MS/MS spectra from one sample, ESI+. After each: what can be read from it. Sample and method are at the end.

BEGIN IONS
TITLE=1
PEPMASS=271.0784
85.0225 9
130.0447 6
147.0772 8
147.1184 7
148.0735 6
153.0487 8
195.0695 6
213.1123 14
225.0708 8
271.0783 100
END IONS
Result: Precursor loses CH2O2 to 225.0708. Ion formula C10H16NaO7+; adduct and structure open. This scan alone may not settle the call. Observed at 2.6 min.

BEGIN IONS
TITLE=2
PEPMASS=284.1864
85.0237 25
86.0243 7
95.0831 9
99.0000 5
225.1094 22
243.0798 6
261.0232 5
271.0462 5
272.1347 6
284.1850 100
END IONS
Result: Tentative composition C15H26NO4+. This scan alone may not settle the call. Observed at 2.7 min.

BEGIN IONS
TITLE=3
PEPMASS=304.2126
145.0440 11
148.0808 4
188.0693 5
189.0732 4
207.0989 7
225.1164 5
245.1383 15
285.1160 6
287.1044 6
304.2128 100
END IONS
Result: Precursor loses C3H9N to 245.1383. Tentative composition C15H30NO5+. This scan alone may not settle the call. Observed at 2.7 min.

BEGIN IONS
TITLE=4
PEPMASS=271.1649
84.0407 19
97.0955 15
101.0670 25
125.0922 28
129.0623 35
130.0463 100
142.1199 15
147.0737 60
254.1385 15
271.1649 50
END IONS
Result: Precursor loses NH3 to 254.1385. Ion formula C13H23N2O4+; adduct and structure open. This scan alone may not settle the call. Some main peaks are unassigned, so the spectrum may be mixed. Observed at 2.8 min.

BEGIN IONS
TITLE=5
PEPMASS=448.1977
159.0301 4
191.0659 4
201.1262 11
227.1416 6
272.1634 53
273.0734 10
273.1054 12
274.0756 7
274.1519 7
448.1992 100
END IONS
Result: Precursor loses C6H8O6 to 272.1634. C23H30NO8+; most likely C23H29NO8 as [M+H]+. No structure assigned. This scan alone may not settle the call. Observed at 2.7 min.

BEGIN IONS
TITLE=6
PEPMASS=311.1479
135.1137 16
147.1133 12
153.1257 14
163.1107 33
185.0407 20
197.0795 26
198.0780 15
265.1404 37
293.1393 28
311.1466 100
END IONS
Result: Precursor loses CH2O2 to 265.1404, C6H8O6 to 135.1137. Ion formula C16H23O6+; adduct and structure open. This scan alone may not settle the call. Observed at 2.8 min.

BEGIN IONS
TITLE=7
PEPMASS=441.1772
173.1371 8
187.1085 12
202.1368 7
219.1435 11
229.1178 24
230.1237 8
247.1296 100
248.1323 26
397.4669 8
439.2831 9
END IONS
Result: C21H29O10+; most likely C21H28O10 as [M+H]+. No structure assigned. This scan alone may not settle the call. Observed at 2.7 min.

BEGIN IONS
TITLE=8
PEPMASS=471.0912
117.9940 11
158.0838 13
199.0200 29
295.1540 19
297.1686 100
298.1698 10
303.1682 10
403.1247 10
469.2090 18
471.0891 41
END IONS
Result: Ion formula C21H20NaO11+; adduct and structure open. This ion alone may not settle the call. Some main peaks are unassigned, so the spectrum may be mixed. Observed at 2.7 min.

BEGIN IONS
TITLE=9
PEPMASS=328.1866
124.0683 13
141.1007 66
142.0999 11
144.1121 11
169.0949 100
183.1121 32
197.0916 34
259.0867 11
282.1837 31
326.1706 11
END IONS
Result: C15H26N3O5+; most likely C15H25N3O5 as [M+H]+. No structure assigned. Likely class: Carboxylic acids and derivatives. Observed at 2.6 min.

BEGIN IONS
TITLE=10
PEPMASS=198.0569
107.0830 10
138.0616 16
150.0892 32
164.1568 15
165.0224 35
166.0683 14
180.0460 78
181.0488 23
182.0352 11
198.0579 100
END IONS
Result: Precursor loses H2O to 180.0460. Tentative composition C9H12NO2S+. Observed at 2.8 min.

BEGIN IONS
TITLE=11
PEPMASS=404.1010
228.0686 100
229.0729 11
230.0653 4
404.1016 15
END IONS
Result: Precursor loses C6H8O6 to 228.0686. Candidate ion formulas, none certain: C16H22NO9S+ (92% of fragment height). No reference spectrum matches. Observed at 2.5 min.

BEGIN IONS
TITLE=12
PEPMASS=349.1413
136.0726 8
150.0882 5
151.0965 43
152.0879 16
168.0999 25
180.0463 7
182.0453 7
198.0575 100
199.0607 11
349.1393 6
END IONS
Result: Tentative composition C20H22NaO4+. This ion alone may not settle the call. Some main peaks are unassigned, so the spectrum may be mixed. Observed at 2.8 min.

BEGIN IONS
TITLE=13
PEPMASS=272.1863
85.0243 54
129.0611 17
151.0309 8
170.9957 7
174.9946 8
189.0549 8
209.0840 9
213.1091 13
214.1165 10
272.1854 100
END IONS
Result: Ion formula C14H26NO4+; adduct and structure open. This scan alone may not settle the call. Observed at 2.7 min.

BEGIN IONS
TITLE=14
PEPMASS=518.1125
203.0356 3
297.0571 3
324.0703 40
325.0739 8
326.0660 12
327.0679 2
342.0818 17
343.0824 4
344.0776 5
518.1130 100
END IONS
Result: Precursor loses C6H8O6 to 342.0818. Tentatively 1-hydroxymidazolam beta-glucuronide, O=C(O)C1OC(OCc2ncc3n2-c2ccc(Cl)cc2C(c2ccccc2F)=NC3)C(O)C(O)C1O or a related isomer (C24H21ClFN3O7, [M+H]+). Likely class: Benzodiazepines. Observed at 2.8 min.
Structure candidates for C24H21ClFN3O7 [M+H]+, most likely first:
  1-hydroxymidazolam beta-glucuronide, O=C(O)C1OC(OCc2ncc3n2-c2ccc(Cl)cc2C(c2ccccc2F)=NC3)C(O)C(O)C1O: 67%
  4-hydroxymidazolam beta-glucuronide, Cc1ncc2n1-c1ccc(Cl)cc1C(c1ccccc1F)=NC2OC1OC(C(=O)O)C(O)C(O)C1O: 5%
  not listed: 28%

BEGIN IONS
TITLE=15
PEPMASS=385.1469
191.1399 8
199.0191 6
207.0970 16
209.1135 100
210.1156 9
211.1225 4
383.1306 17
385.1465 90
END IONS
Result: Precursor loses C6H8O6 to 209.1135. Tentative composition C16H26NaO9+. Observed at 2.7 min.

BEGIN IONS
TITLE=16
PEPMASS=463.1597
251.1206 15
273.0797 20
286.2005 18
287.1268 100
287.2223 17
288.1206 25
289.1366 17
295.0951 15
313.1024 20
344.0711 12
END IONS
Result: Precursor loses C6H8O6 to 287.1268. Tentative composition C21H28NaO10+. This scan alone may not settle the call. Observed at 2.7 min.

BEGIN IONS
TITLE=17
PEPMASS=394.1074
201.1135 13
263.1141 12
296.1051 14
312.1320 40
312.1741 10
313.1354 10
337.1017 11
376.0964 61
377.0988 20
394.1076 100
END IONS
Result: Precursor loses H2O to 376.0964. Tentative composition C17H20N3O6S+. This ion alone may not settle the call. Observed at 2.6 min.

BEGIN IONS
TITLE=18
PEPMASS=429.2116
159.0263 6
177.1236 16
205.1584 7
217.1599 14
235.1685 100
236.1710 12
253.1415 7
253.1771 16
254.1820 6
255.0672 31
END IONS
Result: Precursor loses C6H8O6 to 253.1771. Tentative composition C21H33O9+. Observed at 2.6 min.

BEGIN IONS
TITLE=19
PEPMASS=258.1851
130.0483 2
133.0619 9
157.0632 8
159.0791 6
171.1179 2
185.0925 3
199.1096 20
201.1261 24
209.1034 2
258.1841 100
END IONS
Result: Precursor loses C3H9N to 199.1096. Ion formula C17H24NO+; adduct and structure open. Likely class: Morphinans. This scan alone may not settle the call. Observed at 2.6 min.

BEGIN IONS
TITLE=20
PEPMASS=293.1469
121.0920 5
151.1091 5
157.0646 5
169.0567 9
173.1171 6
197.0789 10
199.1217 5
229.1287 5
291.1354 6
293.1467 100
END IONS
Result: Precursor loses CH2O2 + H2O to 229.1287. C13H22N2NaO4+; most likely C13H22N2O4 as [M+Na]+. No structure assigned. This scan alone may not settle the call. Observed at 2.8 min.

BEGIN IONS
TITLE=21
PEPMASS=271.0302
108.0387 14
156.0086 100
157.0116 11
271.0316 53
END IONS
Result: [M+H]+ of C9H10N4O2S2, probably sulfamethizole, Cc1nnc(NS(=O)(=O)c2ccc(N)cc2)s1. Likely class: Benzene and substituted derivatives. Observed at 2.5 min.
Structure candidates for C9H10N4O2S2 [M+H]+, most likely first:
  sulfamethizole, Cc1nnc(NS(=O)(=O)c2ccc(N)cc2)s1: 90%
  not listed: 10%

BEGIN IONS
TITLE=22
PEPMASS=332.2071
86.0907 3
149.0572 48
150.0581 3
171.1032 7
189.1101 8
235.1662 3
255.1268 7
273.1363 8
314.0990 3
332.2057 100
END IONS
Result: Tentative composition C16H30NO6+. This scan alone may not settle the call. Observed at 2.5 min.

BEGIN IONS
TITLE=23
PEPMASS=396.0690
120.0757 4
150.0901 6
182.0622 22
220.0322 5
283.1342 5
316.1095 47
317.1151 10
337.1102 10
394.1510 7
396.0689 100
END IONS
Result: Precursor loses SO3 to 316.1095. C16H18N3O5S2+; most likely C16H17N3O5S2 as [M+H]+. No structure assigned. Observed at 2.5 min.
Structure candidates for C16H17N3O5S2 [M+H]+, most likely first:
  COc1c(C)cnc(CSc2nc3ccc(OS(=O)(=O)O)cc3[nH]2)c1C (in silico): 18%
  not listed: 82%

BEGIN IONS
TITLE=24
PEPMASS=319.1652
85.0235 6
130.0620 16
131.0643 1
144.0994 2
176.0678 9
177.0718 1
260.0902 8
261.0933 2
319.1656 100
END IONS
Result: Precursor loses C3H9N to 260.0902. C17H23N2O4+; most likely C17H22N2O4 as [M+H]+. No structure assigned. Observed at 2.5 min.
Structure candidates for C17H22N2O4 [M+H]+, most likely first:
  C[N+](C)(C)CC(CC(=O)[O-])OC(=O)Cc1c[nH]c2ccccc12: 49%
  not listed: 51%

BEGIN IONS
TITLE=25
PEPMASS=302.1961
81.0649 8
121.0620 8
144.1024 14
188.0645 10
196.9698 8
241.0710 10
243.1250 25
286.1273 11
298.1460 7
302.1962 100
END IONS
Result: Ion formula C15H28NO5+; adduct and structure open. This scan alone may not settle the call. Observed at 2.5 min.

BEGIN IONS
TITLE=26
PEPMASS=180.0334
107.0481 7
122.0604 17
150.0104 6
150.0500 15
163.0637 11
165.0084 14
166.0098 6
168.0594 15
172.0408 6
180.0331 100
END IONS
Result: Tentative composition C5H10NO4S+. Possibly formed in the source. Observed at 2.6 min.

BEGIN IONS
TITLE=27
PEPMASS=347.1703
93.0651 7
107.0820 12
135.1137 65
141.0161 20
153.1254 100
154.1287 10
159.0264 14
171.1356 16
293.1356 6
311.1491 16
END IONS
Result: Precursor loses 2 H2O to 311.1491, C6H8O6 to 171.1356. C16H27O8+; most likely C16H26O8 as [M+H]+. No structure assigned. Observed at 2.8 min.

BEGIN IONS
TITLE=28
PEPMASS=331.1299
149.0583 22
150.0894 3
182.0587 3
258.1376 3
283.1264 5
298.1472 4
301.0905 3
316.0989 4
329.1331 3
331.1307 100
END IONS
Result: Precursor loses CH4S to 283.1264. Tentatively Ufiprazole, COc1ccc2nc(SCc3ncc(C)c(OC)c3C)[nH]c2c1 or a related isomer (C17H19N3O2S, [M+H]+). What was isolated is the M+1 isotope of that ion. Observed at 2.8 min.

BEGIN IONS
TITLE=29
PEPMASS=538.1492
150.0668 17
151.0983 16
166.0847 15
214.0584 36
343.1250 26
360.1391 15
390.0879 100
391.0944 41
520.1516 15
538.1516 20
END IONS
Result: Tentatively COc1ccc2nc(S(=O)Cc3ncc(COC4OC(C(=O)O)C(O)C(O)C4O)c(OC)c3C)[nH]c2c1 or a related isomer (C23H27N3O10S, [M+H]+). Likely class: Benzimidazoles. This scan alone may not settle the call. Observed at 2.5 min.
Structure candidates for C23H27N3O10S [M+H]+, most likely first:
  COc1ccc2nc(S(=O)Cc3ncc(COC4OC(C(=O)O)C(O)C(O)C4O)c(OC)c3C)[nH]c2c1: 53%
  COc1ccc2nc(S(=O)Cc3ncc(C(=O)OC4OC(CO)C(O)C(O)C4O)c(OC)c3C)[nH]c2c1 (in silico): 4%
  not listed: 43%

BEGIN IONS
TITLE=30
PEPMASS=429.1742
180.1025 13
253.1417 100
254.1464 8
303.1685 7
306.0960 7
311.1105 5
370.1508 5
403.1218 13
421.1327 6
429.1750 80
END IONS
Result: Precursor loses C6H8O6 to 253.1417. Ion formula C18H30NaO10+; adduct and structure open. This scan alone may not settle the call. Observed at 2.8 min.

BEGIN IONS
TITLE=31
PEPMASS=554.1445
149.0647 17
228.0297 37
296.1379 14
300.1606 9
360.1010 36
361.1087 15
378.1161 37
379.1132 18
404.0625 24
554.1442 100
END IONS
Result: C23H28N3O11S+; most likely C23H27N3O11S as [M+H]+. No structure assigned. Likely class: Benzimidazoles. This scan alone may not settle the call. Observed at 2.7 min.

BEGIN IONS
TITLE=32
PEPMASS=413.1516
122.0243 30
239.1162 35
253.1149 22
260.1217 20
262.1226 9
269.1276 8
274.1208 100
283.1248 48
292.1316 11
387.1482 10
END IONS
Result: Candidate ion formulas, none certain: C22H25N2O4S+ (96% of fragment height). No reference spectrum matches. Observed at 2.8 min.

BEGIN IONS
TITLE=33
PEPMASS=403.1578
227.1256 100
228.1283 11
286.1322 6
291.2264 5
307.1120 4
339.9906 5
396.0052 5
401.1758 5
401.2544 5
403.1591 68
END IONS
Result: Precursor loses C6H8O6 to 227.1256. Ion formula C16H28NaO10+; adduct and structure open. This scan alone may not settle the call. Observed at 2.6 min.

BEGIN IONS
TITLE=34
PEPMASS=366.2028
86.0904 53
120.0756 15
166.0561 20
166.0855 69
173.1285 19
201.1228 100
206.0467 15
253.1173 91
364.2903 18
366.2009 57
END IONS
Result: Tentatively Leu-Ser-Phe, CC(C)CC(N)C(=O)NC(CO)C(=O)NC(Cc1ccccc1)C(=O)O or a related isomer (C18H27N3O5, [M+H]+). Likely class: Polypeptides. This scan alone may not settle the call. Observed at 2.4 min.
Structure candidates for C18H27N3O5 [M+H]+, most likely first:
  Leu-Ser-Phe, CC(C)CC(N)C(=O)NC(CO)C(=O)NC(Cc1ccccc1)C(=O)O: 29%
  Ile-Ser-Phe, CCC(C)C(N)C(=O)NC(CO)C(=O)NC(Cc1ccccc1)C(=O)O: 9%
  not listed: 62%

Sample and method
Sample origin: Homo sapiens
MS platform: maXis
Material: urine
Clinical group: healthy
Data set: DrugMetabolism
Accession: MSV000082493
